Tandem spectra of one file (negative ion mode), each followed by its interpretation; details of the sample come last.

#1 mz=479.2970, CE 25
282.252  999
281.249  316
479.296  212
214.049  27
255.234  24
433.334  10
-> Composition C23H45NO7P-; not identified further. What was isolated is the M+1 isotope of that ion. RT = 121 s

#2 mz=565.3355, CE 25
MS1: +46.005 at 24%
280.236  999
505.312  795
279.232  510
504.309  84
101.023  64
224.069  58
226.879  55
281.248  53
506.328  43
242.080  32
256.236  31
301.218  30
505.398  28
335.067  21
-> Composition C27H51NO9P-; not identified further. What was isolated is the M+1 isotope of that ion. RT = 122 s

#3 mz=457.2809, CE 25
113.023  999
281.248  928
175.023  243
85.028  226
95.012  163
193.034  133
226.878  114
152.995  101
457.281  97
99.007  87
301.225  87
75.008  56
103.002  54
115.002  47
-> Tentative composition C24H41O8-. RT = 122 s

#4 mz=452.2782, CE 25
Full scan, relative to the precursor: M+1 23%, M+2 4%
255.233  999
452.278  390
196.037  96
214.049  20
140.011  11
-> Probably LPE 16:0, C21H44NO7P, as [M-H]-. Estimated probability 0.78. RT = 122 s.
Annotated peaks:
- 452.278 C21H43NO7P- (precursor)
- 255.233 C16H31O2- loss of C5H12NO5P
- 196.037 C5H11NO5P-

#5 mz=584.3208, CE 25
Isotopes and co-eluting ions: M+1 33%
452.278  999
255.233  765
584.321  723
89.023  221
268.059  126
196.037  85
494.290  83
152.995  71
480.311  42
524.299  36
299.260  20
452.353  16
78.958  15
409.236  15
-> C26H51NO11P-; most likely C26H52NO11P as [M-H]-. No structure assigned. Estimated probability 0.80. RT = 124 s.
Structure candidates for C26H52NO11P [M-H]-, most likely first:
- CCCCCCCCCCCCCCCC(=O)OCC(COP(=O)(O)OCCN)OC1OCC(O)C(O)C1O (in silico) 11%
- none of these 89%
Annotated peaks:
- 584.321 C26H51NO11P- (precursor)
- 494.290 C23H45NO8P- loss of C3H6O3
- 452.278 C21H43NO7P- loss of C5H8O4
- 268.059 C8H15NO7P-
- 255.233 C16H31O2-
- 196.037 C5H11NO5P-
- 152.995 C3H6O5P-

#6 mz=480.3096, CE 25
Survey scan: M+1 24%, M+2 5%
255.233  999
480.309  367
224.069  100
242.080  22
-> C23H47NO7P-; most likely C23H48NO7P as [M-H]-. No structure assigned. Class: Glycerophospholipids. Estimated probability 0.99. RT = 125 s.
Structure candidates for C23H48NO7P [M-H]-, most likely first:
- CCCCCCCCCCCCCCCC(=O)OCC(O)COP(=O)(O)OCCN(C)C 30%
- none of these 70%
Annotated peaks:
- 480.309 C23H47NO7P- (precursor)
- 255.233 C16H31O2-
- 224.069 C7H15NO5P-

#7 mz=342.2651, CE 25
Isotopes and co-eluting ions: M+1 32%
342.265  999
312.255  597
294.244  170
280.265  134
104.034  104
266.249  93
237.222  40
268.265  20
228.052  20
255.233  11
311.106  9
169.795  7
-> Likely Ser-C16:0, CCCCCCCCCCCCCCCC(=O)NC(CO)C(=O)O or a close isomer (C19H37NO4, [M-H]-). Class: Carboxylic acids and derivatives. Estimated probability 0.79. RT = 128 s.
Structure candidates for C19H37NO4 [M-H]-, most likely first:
- Ser-C16:0, CCCCCCCCCCCCCCCC(=O)NC(CO)C(=O)O 79%
- none of these 21%
Annotated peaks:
- 342.265 C19H36NO4- (precursor)
- 312.255 C18H34NO3- loss of CH2O
- 294.244 C18H32NO2- loss of CH4O2
- 280.265 C18H34NO- loss of CH2O3
- 266.249 C17H32NO- loss of C2H4O3
- 237.222 C16H29O- loss of C3H7NO3
- 104.034 C3H6NO3-

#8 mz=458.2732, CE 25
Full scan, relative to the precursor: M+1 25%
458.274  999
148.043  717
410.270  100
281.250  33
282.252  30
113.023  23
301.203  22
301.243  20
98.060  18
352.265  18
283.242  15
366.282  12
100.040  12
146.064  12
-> C27H40NO3S-; most likely C27H41NO3S as [M-H]-. No structure assigned. Estimated probability 0.83. RT = 130 s.
Annotated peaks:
- 458.274 C27H40NO3S- (precursor)
- 410.270 C26H36NO3- loss of CH4S
- 148.043 C5H10NO2S-

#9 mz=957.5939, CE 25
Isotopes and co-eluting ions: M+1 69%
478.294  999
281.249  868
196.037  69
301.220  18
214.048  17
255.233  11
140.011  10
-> Tentative composition C46H91N2O14P2-. Estimated probability 0.83. RT = 130 s.
Annotated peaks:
- 478.294 C23H45NO7P-
- 281.249 C18H33O2-
- 196.037 C5H11NO5P-

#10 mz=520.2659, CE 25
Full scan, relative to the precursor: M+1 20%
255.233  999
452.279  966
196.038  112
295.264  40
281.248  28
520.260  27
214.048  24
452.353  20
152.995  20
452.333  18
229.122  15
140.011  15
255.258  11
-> A weak lead: LPE 16:0, C21H44NO7P, [M-H+HCOONa]-. This ion alone may not settle the call. Estimated probability 0.53. RT = 131 s.
Annotated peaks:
- 520.260 C22H44NNaO9P- (precursor)
- 452.279 C21H43NO7P- loss of CHNaO2
- 295.264 C19H35O2-
- 255.233 C16H31O2-

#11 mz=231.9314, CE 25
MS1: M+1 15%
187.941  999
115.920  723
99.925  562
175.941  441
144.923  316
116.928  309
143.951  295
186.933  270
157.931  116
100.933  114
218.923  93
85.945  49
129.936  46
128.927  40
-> Reads as inorganic or metal-containing ion. Estimated probability 0.80. RT = 131 s

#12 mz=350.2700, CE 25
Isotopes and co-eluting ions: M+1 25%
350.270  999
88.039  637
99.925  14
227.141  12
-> Tentative composition C21H36NO3-. RT = 133 s

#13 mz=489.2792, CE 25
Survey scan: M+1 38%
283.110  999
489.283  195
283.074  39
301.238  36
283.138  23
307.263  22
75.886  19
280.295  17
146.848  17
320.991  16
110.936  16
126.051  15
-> Tentative composition C28H42O5P-. A better scan would help confirm this. Estimated probability 0.80. RT = 134 s.
Annotated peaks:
- 489.283 C28H42O5P- (precursor)
- 283.110 C14H20O4P-

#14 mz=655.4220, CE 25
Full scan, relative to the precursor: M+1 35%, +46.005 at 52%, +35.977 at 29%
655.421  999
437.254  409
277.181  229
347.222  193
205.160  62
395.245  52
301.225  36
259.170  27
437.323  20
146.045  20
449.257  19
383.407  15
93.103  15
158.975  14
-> [M-H]- of C39H60O8; a weak lead is CC(C)(C)c1cc(CCC(=O)OCC(CO)(CO)COC(=O)CCc2cc(C(C)(C)C)c(O)c(C(C)(C)C)c2)cc(C(C)(C)C)c1O or something close to it. Estimated probability 0.53. RT = 138 s.
Structure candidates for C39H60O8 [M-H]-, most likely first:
- CC(C)(C)c1cc(CCC(=O)OCC(CO)(CO)COC(=O)CCc2cc(C(C)(C)C)c(O)c(C(C)(C)C)c2)cc(C(C)(C)C)c1O 38%
- none of these 62%
Annotated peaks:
- 655.421 C39H59O8- (precursor)
- 437.254 C24H37O7-
- 347.222 C21H31O4-
- 277.181 C17H25O3-
- 259.170 C17H23O2-
- 205.160 C14H21O-

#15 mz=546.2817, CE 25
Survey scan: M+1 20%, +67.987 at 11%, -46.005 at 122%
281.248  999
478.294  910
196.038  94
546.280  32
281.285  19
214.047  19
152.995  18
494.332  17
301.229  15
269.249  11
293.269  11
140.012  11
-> Tentative composition C24H46NNaO9P-. This ion alone may not settle the call. Estimated probability 0.89. RT = 139 s.
Annotated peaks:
- 546.280 C24H46NNaO9P- (precursor)
- 478.294 C23H45NO7P- loss of CHNaO2
- 281.248 C18H33O2-

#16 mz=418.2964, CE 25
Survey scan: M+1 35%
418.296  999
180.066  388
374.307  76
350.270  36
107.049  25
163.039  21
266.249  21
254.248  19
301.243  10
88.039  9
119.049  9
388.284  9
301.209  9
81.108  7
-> Likely Tyr-C16:0, CCCCCCCCCCCCCCCC(=O)NC(Cc1ccc(O)cc1)C(=O)O or a close isomer (C25H41NO4, [M-H]-). Estimated probability 0.83. RT = 139 s.
Structure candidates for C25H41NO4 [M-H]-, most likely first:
- Tyr-C16:0, CCCCCCCCCCCCCCCC(=O)NC(Cc1ccc(O)cc1)C(=O)O 83%
- none of these 17%
Annotated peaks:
- 418.296 C25H40NO4- (precursor)
- 374.307 C24H40NO2- loss of CO2
- 350.270 C21H36NO3- loss of C4H4O
- 266.249 C17H32NO- loss of C8H8O3
- 254.248 C16H32NO- loss of C9H8O3
- 180.066 C9H10NO3-

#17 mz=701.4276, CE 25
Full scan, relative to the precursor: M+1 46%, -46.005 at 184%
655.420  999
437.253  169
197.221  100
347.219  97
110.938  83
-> Tentative composition C40H61O10-. Estimated probability 0.76. RT = 140 s.
Annotated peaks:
- 655.420 C39H59O8- loss of CH2O2

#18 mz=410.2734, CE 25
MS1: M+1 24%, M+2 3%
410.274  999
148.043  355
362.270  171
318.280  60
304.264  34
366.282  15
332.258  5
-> Probably FA 18:2 amide of methionine, C23H41NO3S, as [M-H]-. Estimated probability 0.72. RT = 142 s.
Annotated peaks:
- 410.274 C23H40NO3S- (precursor)
- 362.270 C22H36NO3- loss of CH4S
- 318.280 C21H36NO- loss of C2H4O2S
- 304.264 C20H34NO- loss of C3H6O2S
- 148.043 C5H10NO2S-

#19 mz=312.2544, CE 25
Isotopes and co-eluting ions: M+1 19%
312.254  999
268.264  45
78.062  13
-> [M-H]- of C18H35NO3; a weak lead is N-palmitoylglycine, CCCCCCCCCCCCCCCC(=O)NCC(=O)O or something close to it. Class: Carboxylic acids and derivatives. Estimated probability 0.58. RT = 144 s.
Structure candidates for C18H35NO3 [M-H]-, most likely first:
- N-palmitoylglycine, CCCCCCCCCCCCCCCC(=O)NCC(=O)O 21%
- none of these 79%
Annotated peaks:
- 312.254 C18H34NO3- (precursor)
- 268.264 C17H34NO- loss of CO2

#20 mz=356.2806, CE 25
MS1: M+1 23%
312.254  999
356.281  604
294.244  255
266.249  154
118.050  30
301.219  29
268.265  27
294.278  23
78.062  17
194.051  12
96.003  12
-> [M-H]- of C20H39NO4; a weak lead is Thr-C16:0, CCCCCCCCCCCCCCCC(=O)NC(C(=O)O)C(C)O or something close to it. Estimated probability 0.60. RT = 146 s.
Structure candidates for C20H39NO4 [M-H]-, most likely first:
- Thr-C16:0, CCCCCCCCCCCCCCCC(=O)NC(C(=O)O)C(C)O 60%
- none of these 40%
Annotated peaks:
- 356.281 C20H38NO4- (precursor)
- 312.254 C18H34NO3- loss of C2H4O
- 294.244 C18H32NO2- loss of C2H6O2
- 266.249 C17H32NO- loss of C3H6O3

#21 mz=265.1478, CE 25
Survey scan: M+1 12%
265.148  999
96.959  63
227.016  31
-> Reads as inorganic or metal-containing ion. A better scan would help confirm this. Estimated probability 0.78. RT = 146 s

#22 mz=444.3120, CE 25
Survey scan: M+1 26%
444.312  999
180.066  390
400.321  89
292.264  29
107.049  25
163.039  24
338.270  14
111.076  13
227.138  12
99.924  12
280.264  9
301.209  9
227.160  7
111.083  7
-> A weak lead: FA 18:1 amide of tyrosine, C27H43NO4, [M-H]-. Estimated probability 0.63. RT = 147 s.
Annotated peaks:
- 444.312 C27H42NO4- (precursor)
- 400.321 C26H42NO2- loss of CO2
- 292.264 C19H34NO- loss of C8H8O3
- 180.066 C9H10NO3-

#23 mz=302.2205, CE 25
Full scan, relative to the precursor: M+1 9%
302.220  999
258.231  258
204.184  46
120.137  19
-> Tentative composition C20H29O2-. What was isolated is the M+1 isotope of that ion. RT = 147 s

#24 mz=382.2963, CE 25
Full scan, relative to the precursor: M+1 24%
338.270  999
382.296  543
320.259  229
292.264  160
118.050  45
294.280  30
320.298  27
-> A weak lead: FA 18:1 amide of threonine, C22H41NO4, [M-H]-. Estimated probability 0.69. RT = 148 s.
Annotated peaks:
- 382.296 C22H40NO4- (precursor)
- 338.270 C20H36NO3- loss of C2H4O
- 320.259 C20H34NO2- loss of C2H6O2
- 292.264 C19H34NO- loss of C3H6O3

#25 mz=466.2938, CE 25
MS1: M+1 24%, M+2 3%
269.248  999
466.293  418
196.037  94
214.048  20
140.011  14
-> A weak lead: LPE 17:0, C22H46NO7P, [M-H]-. Estimated probability 0.63. RT = 149 s.
Annotated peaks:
- 466.293 C22H45NO7P- (precursor)
- 269.248 C17H33O2- loss of C5H12NO5P
- 196.037 C5H11NO5P-

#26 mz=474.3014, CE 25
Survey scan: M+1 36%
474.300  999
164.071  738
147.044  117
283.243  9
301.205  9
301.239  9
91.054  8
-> Probably FA 22:6 amide of phenylalanine, C31H41NO3, as [M-H]-. Estimated probability 0.81. RT = 150 s.
Annotated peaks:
- 474.300 C31H40NO3- (precursor)
- 164.071 C9H10NO2-
- 147.044 C9H7O2-

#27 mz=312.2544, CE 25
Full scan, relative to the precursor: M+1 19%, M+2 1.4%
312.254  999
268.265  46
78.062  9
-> [M-H]- of C18H35NO3; a weak lead is N-palmitoylglycine, CCCCCCCCCCCCCCCC(=O)NCC(=O)O or something close to it. Estimated probability 0.68. RT = 151 s.
Structure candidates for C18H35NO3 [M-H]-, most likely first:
- N-palmitoylglycine, CCCCCCCCCCCCCCCC(=O)NCC(=O)O 21%
- none of these 79%
Annotated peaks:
- 312.254 C18H34NO3- (precursor)
- 268.265 C17H34NO- loss of CO2

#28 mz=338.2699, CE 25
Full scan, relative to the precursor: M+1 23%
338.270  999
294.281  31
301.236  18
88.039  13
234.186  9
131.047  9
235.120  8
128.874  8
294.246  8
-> Tentative composition C20H36NO3-. RT = 151 s

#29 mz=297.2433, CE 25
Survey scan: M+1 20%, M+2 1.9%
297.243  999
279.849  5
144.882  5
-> Tentative composition C18H33O3-. A better scan would help confirm this. RT = 153 s

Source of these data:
Mass spectrometer: Thermo Q Exactive Plus Orbitrap
Sample: run type: pooled QC; method: negative mode, reversed phase C18; material: Liver; chromatography: Reversed phase; ACQUITY UPLC CSH C18 (100 x 2.1mm,1.7um)
Project: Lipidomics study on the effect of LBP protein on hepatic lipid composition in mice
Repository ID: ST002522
